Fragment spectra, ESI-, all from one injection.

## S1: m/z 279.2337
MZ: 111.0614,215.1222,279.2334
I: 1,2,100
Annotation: Tentative composition C18H31O2-. A better scan would help confirm this. Eluted at 42 s. CE 28.

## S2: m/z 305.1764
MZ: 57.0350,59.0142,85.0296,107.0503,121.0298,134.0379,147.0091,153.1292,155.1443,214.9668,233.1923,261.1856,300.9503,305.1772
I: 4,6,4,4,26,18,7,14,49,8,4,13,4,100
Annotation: Likely Decyl hydrogen phthalate, CCCCCCCCCCOC(=O)c1ccccc1C(=O)O or a close isomer (C18H26O4, [M-H]-). Class: Benzene and substituted derivatives. Estimated probability 0.81. The spectrum may be mixed. Eluted at 33 s. CE 28.
Annotated peaks: 305.1772 = C18H25O4- (precursor); 261.1856 = C17H25O2-; 233.1923 = C16H25O-; 155.1443 = C10H19O-; 153.1292 = C10H17O-; 134.0379 = C8H6O2-•; 121.0298 = C7H5O2-; 107.0503 = C7H7O-; 85.0296 = C4H5O2-; 59.0142 = C2H3O2-; 57.0350 = C3H5O-
Chance of each structure for C18H26O4 [M-H]-: Monoisodecyl phthalate, CC(C)CCCCCCCOC(=O)c1ccccc1C(=O)O 0.07; Decyl hydrogen phthalate, CCCCCCCCCCOC(=O)c1ccccc1C(=O)O 0.07; other 0.86

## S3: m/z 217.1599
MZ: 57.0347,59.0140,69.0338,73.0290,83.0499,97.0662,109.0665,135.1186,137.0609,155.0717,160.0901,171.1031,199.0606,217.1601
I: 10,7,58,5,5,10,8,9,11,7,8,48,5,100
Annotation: Tentative composition C15H21O-. Estimated probability 0.81. Eluted at 32 s. CE 28.
Annotated peaks: 217.1601 = C15H21O- (precursor); 160.0901 = C11H12O-•; 135.1186 = C10H15-; 109.0665 = C7H9O-; 97.0662 = C6H9O-; 83.0499 = C5H7O-; 69.0338 = C4H5O-; 57.0347 = C3H5O-

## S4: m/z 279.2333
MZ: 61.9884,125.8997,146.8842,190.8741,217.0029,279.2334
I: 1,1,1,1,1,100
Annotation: Tentative composition C18H31O2-. May be an in-source fragment. Eluted at 33 s. CE 28.

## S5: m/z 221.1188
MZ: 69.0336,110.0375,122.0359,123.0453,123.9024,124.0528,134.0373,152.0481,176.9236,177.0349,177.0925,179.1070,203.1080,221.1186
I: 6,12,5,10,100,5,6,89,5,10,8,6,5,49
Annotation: Ion formula C13H17O3-; adduct and structure open. Estimated probability 0.99. Eluted at 42 s. CE 28.
Annotated peaks: 221.1186 = C13H17O3- (precursor); 203.1080 = C13H15O2-; 179.1070 = C11H15O2-; 177.0925 = C11H13O2-; 152.0481 = C8H8O3-•; 123.0453 = C7H7O2-; 110.0375 = C6H6O2-•

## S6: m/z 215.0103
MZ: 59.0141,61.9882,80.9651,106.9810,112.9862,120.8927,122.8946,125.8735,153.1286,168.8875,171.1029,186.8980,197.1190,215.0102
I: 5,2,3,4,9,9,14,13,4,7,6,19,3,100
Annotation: Small ions: 59.0141 C2H3O2-. No confident formula. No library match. The spectrum may be mixed. Eluted at 37 s. CE 28.

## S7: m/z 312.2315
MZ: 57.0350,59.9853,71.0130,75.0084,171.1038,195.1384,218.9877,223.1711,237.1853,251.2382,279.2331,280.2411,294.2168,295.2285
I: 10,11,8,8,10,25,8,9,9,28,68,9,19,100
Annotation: Small ions: 75.0084 C2H3O3-, 57.0350 C3H5O-. No confident formula. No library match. Eluted at 25 s. CE 28.

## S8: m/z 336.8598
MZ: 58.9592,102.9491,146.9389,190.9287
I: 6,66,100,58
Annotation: Reads as inorganic or metal-containing ion. Estimated probability 0.80. Eluted at 43 s. CE 28.

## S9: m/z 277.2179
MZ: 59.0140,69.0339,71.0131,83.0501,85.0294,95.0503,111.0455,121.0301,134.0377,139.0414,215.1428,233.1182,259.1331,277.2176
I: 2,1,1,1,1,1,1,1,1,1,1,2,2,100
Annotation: C18H29O2-; most likely C18H30O2 as [M-H]-. No structure assigned. Class: Fatty Acyls. Estimated probability 0.73. Eluted at 27 s. CE 28.
Annotated peaks: 277.2176 = C18H29O2- (precursor); 121.0301 = C7H5O2-; 111.0455 = C6H7O2-; 95.0503 = C6H7O-; 85.0294 = C4H5O2-; 83.0501 = C5H7O-; 71.0131 = C3H3O2-; 69.0339 = C4H5O-; 59.0140 = C2H3O2-

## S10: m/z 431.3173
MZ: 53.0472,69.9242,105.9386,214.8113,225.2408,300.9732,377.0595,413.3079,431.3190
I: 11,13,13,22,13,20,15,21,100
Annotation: C27H43O4-; most likely C27H44O4 as [M-H]-. No structure assigned. The spectrum may be mixed. Eluted at 31 s. CE 28.

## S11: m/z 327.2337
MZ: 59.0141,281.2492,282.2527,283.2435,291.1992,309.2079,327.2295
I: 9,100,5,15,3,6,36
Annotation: Ion formula C22H31O2-; adduct and structure open. May be an in-source fragment. Some main peaks are unassigned, so the spectrum may be mixed. The spectrum may be mixed. Eluted at 31 s. CE 28.

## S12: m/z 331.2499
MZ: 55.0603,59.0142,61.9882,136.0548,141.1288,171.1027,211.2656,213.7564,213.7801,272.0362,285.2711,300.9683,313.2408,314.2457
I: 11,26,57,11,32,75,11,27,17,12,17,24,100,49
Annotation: Tentative composition C18H35O5-. Another ion of the same compound would help confirm this. The spectrum may be mixed. Eluted at 26 s. CE 28.

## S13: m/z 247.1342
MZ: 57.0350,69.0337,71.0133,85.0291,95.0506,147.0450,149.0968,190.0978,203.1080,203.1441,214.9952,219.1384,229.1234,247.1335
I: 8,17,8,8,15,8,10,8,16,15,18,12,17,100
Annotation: Ion formula C15H19O3-; adduct and structure open. Estimated probability 0.99. Eluted at 28 s. CE 28.
Annotated peaks: 247.1335 = C15H19O3- (precursor); 229.1234 = C15H17O2-; 219.1384 = C14H19O2-; 203.1441 = C14H19O-; 203.1080 = C13H15O2-; 149.0968 = C10H13O-; 147.0450 = C9H7O2-; 95.0506 = C6H7O-; 85.0291 = C4H5O2-; 71.0133 = C3H3O2-; 69.0337 = C4H5O-; 57.0350 = C3H5O-

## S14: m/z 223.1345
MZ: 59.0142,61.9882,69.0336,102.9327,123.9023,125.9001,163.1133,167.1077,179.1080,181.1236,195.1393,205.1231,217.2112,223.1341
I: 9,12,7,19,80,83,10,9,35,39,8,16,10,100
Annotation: Ion formula C13H19O3-; adduct and structure open. Some main peaks are unassigned, so the spectrum may be mixed. The spectrum may be mixed. Eluted at 42 s. CE 28.

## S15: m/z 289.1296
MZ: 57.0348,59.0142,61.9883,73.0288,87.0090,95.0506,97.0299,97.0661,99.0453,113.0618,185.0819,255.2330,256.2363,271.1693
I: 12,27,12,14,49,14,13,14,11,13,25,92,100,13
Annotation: Tentative composition C13H21O7-. The spectrum may be mixed. Eluted at 32 s. CE 28.

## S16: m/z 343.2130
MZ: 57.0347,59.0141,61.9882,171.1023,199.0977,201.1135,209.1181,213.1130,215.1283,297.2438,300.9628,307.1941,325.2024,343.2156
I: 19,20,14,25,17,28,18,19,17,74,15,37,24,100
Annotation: Precursor loses H2O to 325.2024. Small ions: 59.0141 C2H3O2-, 57.0347 C3H5O-. No confident formula. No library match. The spectrum may be mixed. Eluted at 30 s. CE 28.

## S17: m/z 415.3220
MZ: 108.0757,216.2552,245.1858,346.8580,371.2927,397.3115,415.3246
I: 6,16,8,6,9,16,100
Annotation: C27H43O3-; most likely C27H44O3 as [M-H]-. No structure assigned. The spectrum may be mixed. Eluted at 26 s. CE 28.

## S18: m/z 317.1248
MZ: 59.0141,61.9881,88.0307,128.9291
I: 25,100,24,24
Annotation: Tentative composition C14H21O8-. A better scan would help confirm this. The spectrum may be mixed. Eluted at 33 s. CE 28.

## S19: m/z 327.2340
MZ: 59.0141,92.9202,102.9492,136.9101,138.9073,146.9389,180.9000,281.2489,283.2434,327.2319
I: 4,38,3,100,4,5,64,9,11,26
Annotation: Tentative composition C22H31O2-. May be an in-source fragment. Some main peaks are unassigned, so the spectrum may be mixed. The spectrum may be mixed. Eluted at 40 s. CE 28.

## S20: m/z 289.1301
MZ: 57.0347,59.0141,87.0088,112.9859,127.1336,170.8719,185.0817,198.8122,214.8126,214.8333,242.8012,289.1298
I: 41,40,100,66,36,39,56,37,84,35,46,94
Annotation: Tentative composition C13H21O7-. A better scan would help confirm this. Some main peaks are unassigned, so the spectrum may be mixed. The spectrum may be mixed. Eluted at 40 s. CE 28.

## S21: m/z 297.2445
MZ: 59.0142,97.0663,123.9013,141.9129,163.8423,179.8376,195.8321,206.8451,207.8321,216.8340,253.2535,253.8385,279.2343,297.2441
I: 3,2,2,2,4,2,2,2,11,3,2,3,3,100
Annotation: Ion formula C18H33O3-; adduct and structure open. Eluted at 41 s. CE 28.

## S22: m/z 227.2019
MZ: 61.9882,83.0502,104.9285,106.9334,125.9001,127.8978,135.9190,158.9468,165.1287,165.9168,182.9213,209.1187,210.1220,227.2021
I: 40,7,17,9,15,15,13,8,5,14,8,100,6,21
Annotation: Tentative composition C14H27O2-. Some main peaks are unassigned, so the spectrum may be mixed. The spectrum may be mixed. Eluted at 33 s. CE 28.

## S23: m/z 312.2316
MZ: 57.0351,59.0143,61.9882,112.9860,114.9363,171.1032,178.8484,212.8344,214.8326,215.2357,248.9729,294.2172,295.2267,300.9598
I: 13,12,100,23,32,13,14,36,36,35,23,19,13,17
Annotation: Small ions: 171.1032 C9H15O3-, 59.0143 C2H3O2-, 57.0351 C3H5O-. No confident formula. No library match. Eluted at 33 s. CE 28.

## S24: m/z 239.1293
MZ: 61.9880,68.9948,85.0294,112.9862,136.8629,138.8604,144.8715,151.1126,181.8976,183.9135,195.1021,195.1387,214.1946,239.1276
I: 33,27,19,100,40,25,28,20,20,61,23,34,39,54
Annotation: Precursor loses CO2 to 195.1387. Small ions: 85.0294 C4H5O2-. No confident formula. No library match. The spectrum may be mixed. Eluted at 38 s. CE 28.

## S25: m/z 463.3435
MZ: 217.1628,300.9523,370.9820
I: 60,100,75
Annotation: Tentative composition C28H47O5-. Some main peaks are unassigned, so the spectrum may be mixed. Eluted at 32 s. CE 28.

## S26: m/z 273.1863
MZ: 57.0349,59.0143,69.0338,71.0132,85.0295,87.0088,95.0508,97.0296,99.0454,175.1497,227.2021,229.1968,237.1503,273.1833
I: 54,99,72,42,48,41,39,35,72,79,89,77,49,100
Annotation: Precursor loses CO2 to 229.1968. Small ions: 99.0454 C5H7O2-, 97.0296 C5H5O2-, 95.0508 C6H7O-, 85.0295 C4H5O2-, 59.0143 C2H3O2-, 57.0349 C3H5O-. No confident formula. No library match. The spectrum may be mixed. Eluted at 32 s. CE 28.

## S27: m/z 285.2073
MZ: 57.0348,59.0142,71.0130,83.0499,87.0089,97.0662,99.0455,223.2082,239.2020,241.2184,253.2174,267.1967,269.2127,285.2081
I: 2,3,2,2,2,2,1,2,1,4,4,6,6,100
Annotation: Ion formula C16H29O4-; adduct and structure open. Estimated probability 0.99. Eluted at 27 s. CE 28.
Annotated peaks: 285.2081 = C16H29O4- (precursor); 267.1967 = C16H27O3-; 241.2184 = C15H29O2-; 239.2020 = C15H27O2-; 99.0455 = C5H7O2-; 97.0662 = C6H9O-; 87.0089 = C3H3O3-; 83.0499 = C5H7O-; 71.0130 = C3H3O2-; 59.0142 = C2H3O2-; 57.0348 = C3H5O-

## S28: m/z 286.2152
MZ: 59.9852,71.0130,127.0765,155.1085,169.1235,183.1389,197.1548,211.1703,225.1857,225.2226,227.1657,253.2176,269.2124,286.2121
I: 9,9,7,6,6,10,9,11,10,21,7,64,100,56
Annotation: Likely magnesium adduct ion: MgC18H30O-. Estimated probability 0.59. Eluted at 25 s. CE 28.

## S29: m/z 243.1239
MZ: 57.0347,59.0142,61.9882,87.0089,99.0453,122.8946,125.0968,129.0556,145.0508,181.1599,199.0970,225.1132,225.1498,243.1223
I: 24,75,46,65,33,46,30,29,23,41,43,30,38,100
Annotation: Precursor loses H2O to 225.1132. Small ions: 99.0453 C5H7O2-, 87.0089 C3H3O3-, 59.0142 C2H3O2-, 57.0347 C3H5O-. No confident formula. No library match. The spectrum may be mixed. Eluted at 34 s. CE 28.

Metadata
Organism or sample type: Mus musculus
MS platform: Thermo Q Exactive HF hybrid Orbitrap
Preparation in this study: Liver homogenised in PBS, SPLASH internal standards, Bligh-Dyer extraction, resuspended in methanol:chloroform 9:1; Vanquish UHPLC with Q Exactive HF, data-dependent acquisition, positive and negative ESI.
Run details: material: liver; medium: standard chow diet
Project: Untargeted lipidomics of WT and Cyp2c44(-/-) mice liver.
